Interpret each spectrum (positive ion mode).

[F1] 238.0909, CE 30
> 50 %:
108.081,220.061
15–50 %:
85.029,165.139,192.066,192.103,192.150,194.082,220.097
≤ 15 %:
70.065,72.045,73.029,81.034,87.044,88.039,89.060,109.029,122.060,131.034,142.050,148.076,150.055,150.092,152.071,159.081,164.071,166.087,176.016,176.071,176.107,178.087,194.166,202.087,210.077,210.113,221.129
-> By mass alone: 152.071 C8H10NO2+, 150.092 C9H12NO+, 148.076 C9H10NO+, 109.029 C6H5O2+, 108.081 C7H10N+, 89.060 C4H9O2+, 88.039 C3H6NO2+, 87.044 C4H7O2+, 85.029 C4H5O2+, 81.034 C5H5O+, 73.029 C3H5O2+, 70.065 C4H8N+.

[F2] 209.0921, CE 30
> 50 %:
209.093 [C10H13N2O3+ (precursor)]
15–50 %:
101.060 [C5H9O2+],109.076 [C6H9N2+],123.092 [C7H11N2+ (C3H2O3 lost)],181.098 [C9H13N2O2+ (CO lost)],191.082 [C10H11N2O2+ (H2O lost)]
≤ 15 %:
55.054 [C4H7+],59.049 [C3H7O+],70.065 [C4H8N+],72.045 [C3H6NO+],83.049 [C5H7O+],84.081 [C5H10N+],86.060 [C4H8NO+],87.044 [C4H7O2+],93.070 [C7H9+],103.039 [C4H7O3+],103.076,110.072,121.065 [C8H9O+ (C2H4N2O2 lost)],122.060 [C7H8NO+ (C3H5NO2 lost)],123.045 [C7H7O2+ (C3H6N2O lost)],124.040 [C6H6NO2+ (C4H7NO lost)],125.043,149.060 [C9H9O2+ (CH4N2O lost)],149.097,152.071 [C8H10NO2+ (C2H3NO lost)],163.076,163.087 [C9H11N2O+ (CH2O2 lost)],163.095,163.112,164.071 [C9H10NO2+ (CH3NO lost)],181.134,191.071,191.107,191.119,192.066 [C10H10NO3+ (NH3 lost)]
-> Ion C10H13N2O3+, likely [M+H]+ of C10H12N2O3; structure open.

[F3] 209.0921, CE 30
> 50 %:
109.076 [C6H9N2+],209.093 [C10H13N2O3+ (precursor)]
15–50 %:
86.060 [C4H8NO+],101.060 [C5H9O2+],107.050 [C7H7O+],123.092 [C7H11N2+ (C3H2O3 lost)],163.095,181.098 [C9H13N2O2+ (CO lost)],191.082 [C10H11N2O2+ (H2O lost)],191.118
≤ 15 %:
55.054 [C4H7+],59.049 [C3H7O+],70.065 [C4H8N+],72.045 [C3H6NO+],83.049 [C5H7O+],84.081 [C5H10N+],89.060 [C4H9O2+],94.065 [C6H8N+],99.092,107.086 [C8H11+],111.044 [C6H7O2+ (C4H6N2O lost)],121.065 [C8H9O+ (C2H4N2O2 lost)],124.040 [C6H6NO2+ (C4H7NO lost)],125.043,136.076 [C8H10NO+ (C2H3NO2 lost)],137.108 [C8H13N2+ (C2O3 lost)],149.060 [C9H9O2+ (CH4N2O lost)],152.071 [C8H10NO2+ (C2H3NO lost)],161.061,163.087 [C9H11N2O+ (CH2O2 lost)],163.112,164.071 [C9H10NO2+ (CH3NO lost)],191.071,191.091,192.067 [C10H10NO3+ (NH3 lost)],192.103
-> Ion C10H13N2O3+, likely [M+H]+ of C10H12N2O3; structure open.

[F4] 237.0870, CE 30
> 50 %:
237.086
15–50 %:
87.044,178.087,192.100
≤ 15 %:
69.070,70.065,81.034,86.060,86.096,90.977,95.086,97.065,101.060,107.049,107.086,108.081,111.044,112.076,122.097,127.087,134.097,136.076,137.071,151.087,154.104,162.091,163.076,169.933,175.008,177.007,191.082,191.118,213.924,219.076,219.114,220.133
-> Precursor loses H2O to 219.076, CH2O2 to 191.082, C3H2O3 to 151.087. By mass alone: 151.087 C8H11N2O+, 134.097 C9H12N+, 127.087 C6H11N2O+, 122.097 C8H12N+, 112.076 C6H10NO+, 111.044 C6H7O2+, 108.081 C7H10N+, 107.049 C7H7O+, 97.065 C6H9O+, 95.086 C7H11+, 87.044 C4H7O2+, 86.060 C4H8NO+, 81.034 C5H5O+, 70.065 C4H8N+, 69.070 C5H9+.

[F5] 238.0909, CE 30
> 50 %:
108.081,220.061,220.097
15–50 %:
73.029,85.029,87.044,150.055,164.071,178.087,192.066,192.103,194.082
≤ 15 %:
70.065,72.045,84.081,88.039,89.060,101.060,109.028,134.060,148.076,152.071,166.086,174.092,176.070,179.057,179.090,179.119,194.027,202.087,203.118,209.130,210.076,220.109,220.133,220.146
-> By mass alone: 174.092 C11H12NO+, 148.076 C9H10NO+, 134.060 C8H8NO+, 108.081 C7H10N+, 101.060 C5H9O2+, 89.060 C4H9O2+, 87.044 C4H7O2+, 85.029 C4H5O2+, 84.081 C5H10N+, 73.029 C3H5O2+, 72.045 C3H6NO+, 70.065 C4H8N+.

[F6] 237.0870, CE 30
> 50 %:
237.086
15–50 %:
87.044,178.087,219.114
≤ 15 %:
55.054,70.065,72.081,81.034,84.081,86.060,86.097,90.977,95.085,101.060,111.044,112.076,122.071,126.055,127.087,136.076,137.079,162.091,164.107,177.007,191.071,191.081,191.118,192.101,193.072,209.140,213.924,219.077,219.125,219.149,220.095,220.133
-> Ion formula probably C11H13N2O4+. The call may need more than this one scan.

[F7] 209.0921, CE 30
> 50 %:
109.076 [C6H9N2+],209.093 [C10H13N2O3+ (precursor)]
15–50 %:
101.060 [C5H9O2+],123.092 [C7H11N2+ (C3H2O3 lost)],124.040 [C6H6NO2+ (C4H7NO lost)],125.043,163.095,191.082 [C10H11N2O2+ (H2O lost)]
≤ 15 %:
55.054 [C4H7+],59.049 [C3H7O+],70.065 [C4H8N+],72.045 [C3H6NO+],86.060 [C4H8NO+],87.044 [C4H7O2+],89.060 [C4H9O2+],94.065 [C6H8N+],103.076,107.050 [C7H7O+],121.065 [C8H9O+ (C2H4N2O2 lost)],137.108 [C8H13N2+ (C2O3 lost)],149.060 [C9H9O2+ (CH4N2O lost)],152.071 [C8H10NO2+ (C2H3NO lost)],161.060,163.076,163.087 [C9H11N2O+ (CH2O2 lost)],163.112,163.123,164.071 [C9H10NO2+ (CH3NO lost)],177.055,181.098 [C9H13N2O2+ (CO lost)],181.134,191.071,191.091,191.118,192.066 [C10H10NO3+ (NH3 lost)],192.103
-> Ion C10H13N2O3+, likely [M+H]+ of C10H12N2O3; structure open.

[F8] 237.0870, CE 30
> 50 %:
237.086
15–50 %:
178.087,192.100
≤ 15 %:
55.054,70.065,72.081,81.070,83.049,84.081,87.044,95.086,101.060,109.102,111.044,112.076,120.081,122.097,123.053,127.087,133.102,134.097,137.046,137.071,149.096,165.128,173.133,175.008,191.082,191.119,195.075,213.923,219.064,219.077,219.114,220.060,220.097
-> Precursor loses NH3 to 220.060, H2O to 219.077, CH2O2 to 191.082. By mass alone: 134.097 C9H12N+, 127.087 C6H11N2O+, 112.076 C6H10NO+, 111.044 C6H7O2+, 101.060 C5H9O2+, 95.086 C7H11+, 87.044 C4H7O2+, 84.081 C5H10N+, 83.049 C5H7O+, 81.070 C6H9+, 72.081 C4H10N+, 70.065 C4H8N+, 55.054 C4H7+.

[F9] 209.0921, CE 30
> 50 %:
109.076 [C6H9N2+],209.093 [C10H13N2O3+ (precursor)]
15–50 %:
86.060 [C4H8NO+],101.060 [C5H9O2+],123.092 [C7H11N2+ (C3H2O3 lost)],163.095,181.098 [C9H13N2O2+ (CO lost)],191.082 [C10H11N2O2+ (H2O lost)],191.118
≤ 15 %:
55.054 [C4H7+],59.049 [C3H7O+],70.065 [C4H8N+],72.045 [C3H6NO+],83.049 [C5H7O+],89.060 [C4H9O2+],94.065 [C6H8N+],103.039 [C4H7O3+],107.049 [C7H7O+],110.071,121.065 [C8H9O+ (C2H4N2O2 lost)],124.040 [C6H6NO2+ (C4H7NO lost)],125.043,135.081 [C9H11O+ (CH2N2O2 lost)],136.076 [C8H10NO+ (C2H3NO2 lost)],137.108 [C8H13N2+ (C2O3 lost)],149.096,152.071 [C8H10NO2+ (C2H3NO lost)],161.060,163.076,163.087 [C9H11N2O+ (CH2O2 lost)],163.113,163.123,164.071 [C9H10NO2+ (CH3NO lost)],191.071,191.091,192.066 [C10H10NO3+ (NH3 lost)]
-> Ion C10H13N2O3+, likely [M+H]+ of C10H12N2O3; structure open.

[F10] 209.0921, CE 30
> 50 %:
191.082 [C10H11N2O2+ (H2O lost)],209.093 [C10H13N2O3+ (precursor)]
15–50 %:
70.065 [C4H8N+],87.044 [C4H7O2+],109.076 [C6H9N2+],123.092 [C7H11N2+ (C3H2O3 lost)],181.098 [C9H13N2O2+ (CO lost)]
≤ 15 %:
55.054 [C4H7+],59.049 [C3H7O+],72.045 [C3H6NO+],72.081 [C4H10N+],83.049 [C5H7O+],84.081 [C5H10N+],89.060 [C4H9O2+],93.070 [C7H9+],101.060 [C5H9O2+],103.076,110.072,121.065 [C8H9O+ (C2H4N2O2 lost)],122.060 [C7H8NO+ (C3H5NO2 lost)],123.045 [C7H7O2+ (C3H6N2O lost)],123.064,132.048,135.044 [C8H7O2+ (C2H6N2O lost)],135.081 [C9H11O+ (CH2N2O2 lost)],149.060 [C9H9O2+ (CH4N2O lost)],149.072 [C8H9N2O+ (C2H4O2 lost)],149.097,152.071 [C8H10NO2+ (C2H3NO lost)],163.039 [C9H7O3+ (CH6N2 lost)],163.087 [C9H11N2O+ (CH2O2 lost)],163.095,164.071 [C9H10NO2+ (CH3NO lost)],181.134,191.118,192.103
-> Ion C10H13N2O3+, likely [M+H]+ of C10H12N2O3; structure open.

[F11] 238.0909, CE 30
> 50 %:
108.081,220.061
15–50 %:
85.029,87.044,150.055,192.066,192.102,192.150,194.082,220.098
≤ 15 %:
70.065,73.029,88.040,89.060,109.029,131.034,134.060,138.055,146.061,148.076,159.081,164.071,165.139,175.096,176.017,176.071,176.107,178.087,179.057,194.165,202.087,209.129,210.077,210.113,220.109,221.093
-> By mass alone: 150.055 C8H8NO2+, 134.060 C8H8NO+, 108.081 C7H10N+, 89.060 C4H9O2+, 88.040 C3H6NO2+, 87.044 C4H7O2+, 85.029 C4H5O2+, 73.029 C3H5O2+, 70.065 C4H8N+.

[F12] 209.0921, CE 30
> 50 %:
109.076 [C6H9N2+],209.093 [C10H13N2O3+ (precursor)]
15–50 %:
86.060 [C4H8NO+],101.060 [C5H9O2+],123.092 [C7H11N2+ (C3H2O3 lost)],125.043,181.098 [C9H13N2O2+ (CO lost)],191.082 [C10H11N2O2+ (H2O lost)]
≤ 15 %:
55.054 [C4H7+],59.049 [C3H7O+],70.065 [C4H8N+],72.045 [C3H6NO+],84.081 [C5H10N+],87.044 [C4H7O2+],93.070 [C7H9+],94.065 [C6H8N+],99.092,103.076,107.050 [C7H7O+],121.065 [C8H9O+ (C2H4N2O2 lost)],124.040 [C6H6NO2+ (C4H7NO lost)],136.076 [C8H10NO+ (C2H3NO2 lost)],137.108 [C8H13N2+ (C2O3 lost)],149.060 [C9H9O2+ (CH4N2O lost)],149.096,152.071 [C8H10NO2+ (C2H3NO lost)],161.060,163.087 [C9H11N2O+ (CH2O2 lost)],163.095,164.071 [C9H10NO2+ (CH3NO lost)],181.134,191.071,191.107,191.118,192.066 [C10H10NO3+ (NH3 lost)],192.102
-> Ion C10H13N2O3+, likely [M+H]+ of C10H12N2O3; structure open. A better scan would help confirm this.

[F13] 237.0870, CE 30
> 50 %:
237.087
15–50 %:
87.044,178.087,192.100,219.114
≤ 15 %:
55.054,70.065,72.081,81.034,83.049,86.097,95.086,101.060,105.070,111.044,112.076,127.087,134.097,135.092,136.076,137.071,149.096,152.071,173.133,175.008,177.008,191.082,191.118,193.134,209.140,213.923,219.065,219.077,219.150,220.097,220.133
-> Precursor loses H2O to 219.077, CH2O2 to 191.082. By mass alone: 152.071 C8H10NO2+, 136.076 C8H10NO+, 134.097 C9H12N+, 127.087 C6H11N2O+, 112.076 C6H10NO+, 111.044 C6H7O2+, 105.070 C8H9+, 101.060 C5H9O2+, 95.086 C7H11+, 87.044 C4H7O2+, 83.049 C5H7O+, 81.034 C5H5O+, 72.081 C4H10N+, 70.065 C4H8N+, 55.054 C4H7+.

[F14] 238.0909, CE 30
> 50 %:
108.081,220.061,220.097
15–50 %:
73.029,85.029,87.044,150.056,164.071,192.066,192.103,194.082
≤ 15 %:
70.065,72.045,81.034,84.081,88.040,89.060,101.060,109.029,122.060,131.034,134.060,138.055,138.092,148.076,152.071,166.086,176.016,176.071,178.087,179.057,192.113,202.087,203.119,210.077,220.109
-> By mass alone: 152.071 C8H10NO2+, 138.092 C8H12NO+, 122.060 C7H8NO+, 108.081 C7H10N+, 101.060 C5H9O2+, 89.060 C4H9O2+, 88.040 C3H6NO2+, 87.044 C4H7O2+, 85.029 C4H5O2+, 84.081 C5H10N+, 81.034 C5H5O+, 73.029 C3H5O2+, 72.045 C3H6NO+, 70.065 C4H8N+.

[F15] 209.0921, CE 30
> 50 %:
109.076 [C6H9N2+],209.093 [C10H13N2O3+ (precursor)]
15–50 %:
101.060 [C5H9O2+],123.092 [C7H11N2+ (C3H2O3 lost)],191.081
≤ 15 %:
55.054 [C4H7+],59.049 [C3H7O+],70.065 [C4H8N+],72.045 [C3H6NO+],84.081 [C5H10N+],86.060 [C4H8NO+],87.044 [C4H7O2+],89.060 [C4H9O2+],94.065 [C6H8N+],99.092,103.039 [C4H7O3+],107.050 [C7H7O+],110.072,121.065 [C8H9O+ (C2H4N2O2 lost)],124.040 [C6H6NO2+ (C4H7NO lost)],125.043,136.076 [C8H10NO+ (C2H3NO2 lost)],137.108 [C8H13N2+ (C2O3 lost)],149.060 [C9H9O2+ (CH4N2O lost)],152.071 [C8H10NO2+ (C2H3NO lost)],161.060,163.087 [C9H11N2O+ (CH2O2 lost)],163.095,164.071 [C9H10NO2+ (CH3NO lost)],181.098 [C9H13N2O2+ (CO lost)],181.134,191.091,191.107,191.119,192.066 [C10H10NO3+ (NH3 lost)],192.102
-> Ion C10H13N2O3+, likely [M+H]+ of C10H12N2O3; structure open.

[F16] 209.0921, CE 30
> 50 %:
109.076 [C6H9N2+],209.093 [C10H13N2O3+ (precursor)]
15–50 %:
86.060 [C4H8NO+],101.060 [C5H9O2+],123.092 [C7H11N2+ (C3H2O3 lost)],125.043,163.095,181.098 [C9H13N2O2+ (CO lost)],191.082 [C10H11N2O2+ (H2O lost)]
≤ 15 %:
55.054 [C4H7+],59.049 [C3H7O+],70.065 [C4H8N+],72.045 [C3H6NO+],83.049 [C5H7O+],84.081 [C5H10N+],87.044 [C4H7O2+],89.060 [C4H9O2+],94.065 [C6H8N+],99.092,107.049 [C7H7O+],110.072,121.065 [C8H9O+ (C2H4N2O2 lost)],124.040 [C6H6NO2+ (C4H7NO lost)],137.108 [C8H13N2+ (C2O3 lost)],149.060 [C9H9O2+ (CH4N2O lost)],149.097,152.071 [C8H10NO2+ (C2H3NO lost)],161.060,163.087 [C9H11N2O+ (CH2O2 lost)],163.112,164.071 [C9H10NO2+ (CH3NO lost)],181.134,191.091,191.118,192.066 [C10H10NO3+ (NH3 lost)],192.103
-> Ion C10H13N2O3+, likely [M+H]+ of C10H12N2O3; structure open.

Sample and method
MS platform: Thermo Orbitrap Exploris 480
Study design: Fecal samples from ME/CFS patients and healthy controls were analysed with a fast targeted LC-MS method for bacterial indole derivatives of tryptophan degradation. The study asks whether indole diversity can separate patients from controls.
Material: feces
Clinical group: ME/CFS patient
Extract: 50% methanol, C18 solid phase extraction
Sample metadata: sample source: Fecal sample; chromatography: Reversed phase; CORTECS UPLC T3 (50 x 2.1mm, 1.6um)
Study: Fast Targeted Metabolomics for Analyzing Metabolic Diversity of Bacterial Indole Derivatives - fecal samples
